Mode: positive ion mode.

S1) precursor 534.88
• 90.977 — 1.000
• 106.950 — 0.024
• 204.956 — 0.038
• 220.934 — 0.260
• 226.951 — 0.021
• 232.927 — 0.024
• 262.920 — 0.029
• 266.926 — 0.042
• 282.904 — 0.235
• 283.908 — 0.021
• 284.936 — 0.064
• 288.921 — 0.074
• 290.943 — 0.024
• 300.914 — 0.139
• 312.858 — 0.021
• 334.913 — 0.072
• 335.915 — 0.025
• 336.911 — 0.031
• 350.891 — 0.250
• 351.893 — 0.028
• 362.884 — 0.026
Likely inorganic or metal-containing ion. Estimated probability 0.80. Eluted at 151 s.

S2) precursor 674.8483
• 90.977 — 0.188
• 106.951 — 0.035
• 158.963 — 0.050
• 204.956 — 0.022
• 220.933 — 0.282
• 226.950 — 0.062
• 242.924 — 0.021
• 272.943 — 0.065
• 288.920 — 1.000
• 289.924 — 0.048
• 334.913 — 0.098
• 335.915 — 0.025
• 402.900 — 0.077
Likely inorganic or metal-containing ion. Estimated probability 0.80. Eluted at 151 s.

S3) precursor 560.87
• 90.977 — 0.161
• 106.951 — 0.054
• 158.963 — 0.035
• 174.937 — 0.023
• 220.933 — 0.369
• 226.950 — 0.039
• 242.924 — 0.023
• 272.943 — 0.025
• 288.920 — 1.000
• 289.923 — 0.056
Likely inorganic or metal-containing ion. Estimated probability 0.80. Eluted at 152 s.

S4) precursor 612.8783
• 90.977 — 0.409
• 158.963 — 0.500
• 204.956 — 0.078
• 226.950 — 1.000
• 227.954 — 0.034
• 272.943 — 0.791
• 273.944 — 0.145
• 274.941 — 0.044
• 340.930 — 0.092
Likely inorganic or metal-containing ion. Estimated probability 0.80. Eluted at 152 s.

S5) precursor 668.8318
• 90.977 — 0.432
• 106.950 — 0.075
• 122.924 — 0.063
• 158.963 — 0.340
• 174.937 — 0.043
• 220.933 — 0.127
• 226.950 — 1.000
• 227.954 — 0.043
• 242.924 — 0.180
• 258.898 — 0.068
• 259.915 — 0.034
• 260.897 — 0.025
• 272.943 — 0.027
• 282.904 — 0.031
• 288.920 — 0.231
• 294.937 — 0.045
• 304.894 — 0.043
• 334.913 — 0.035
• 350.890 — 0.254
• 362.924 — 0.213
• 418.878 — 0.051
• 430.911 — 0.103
Likely inorganic or metal-containing ion. Estimated probability 0.80. Eluted at 152 s.

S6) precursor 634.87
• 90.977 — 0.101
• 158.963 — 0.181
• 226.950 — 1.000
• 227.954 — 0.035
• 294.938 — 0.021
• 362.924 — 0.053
Likely inorganic or metal-containing ion. Estimated probability 0.80. Eluted at 153 s.

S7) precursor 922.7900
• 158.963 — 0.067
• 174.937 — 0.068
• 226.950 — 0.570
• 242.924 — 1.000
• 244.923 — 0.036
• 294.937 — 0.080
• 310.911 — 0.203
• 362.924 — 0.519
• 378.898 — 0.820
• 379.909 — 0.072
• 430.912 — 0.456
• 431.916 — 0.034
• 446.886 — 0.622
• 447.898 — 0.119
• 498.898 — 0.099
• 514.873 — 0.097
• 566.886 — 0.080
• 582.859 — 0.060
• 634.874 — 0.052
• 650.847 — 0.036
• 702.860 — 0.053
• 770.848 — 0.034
Probably not a sample metabolite as such: salt cluster ion, C13H9O22F6Na11K+. Estimated probability 0.90. Eluted at 155 s.

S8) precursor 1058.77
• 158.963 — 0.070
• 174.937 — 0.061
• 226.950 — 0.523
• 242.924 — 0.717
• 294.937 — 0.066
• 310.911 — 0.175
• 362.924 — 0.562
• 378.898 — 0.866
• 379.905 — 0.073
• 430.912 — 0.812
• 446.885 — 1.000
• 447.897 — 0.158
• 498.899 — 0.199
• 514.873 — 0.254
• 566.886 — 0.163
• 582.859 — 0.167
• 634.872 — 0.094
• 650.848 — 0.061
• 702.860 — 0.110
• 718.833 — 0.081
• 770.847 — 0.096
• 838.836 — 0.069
Probably not a sample metabolite as such: salt cluster ion, C15H11O26F6Na13K+. Estimated probability 0.64. Eluted at 155 s.

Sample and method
Organism or sample type: Nostoc punctiforme
Mass spectrometer: Q Exactive
Preparation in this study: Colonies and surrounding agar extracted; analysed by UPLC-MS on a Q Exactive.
Sample metadata: genotype: pks2 knockout; extract: agar surrounding colonies; strain: ATCC 29133 (PCC 73102)
Data set: Nostoc punctiforme ATCC 29133
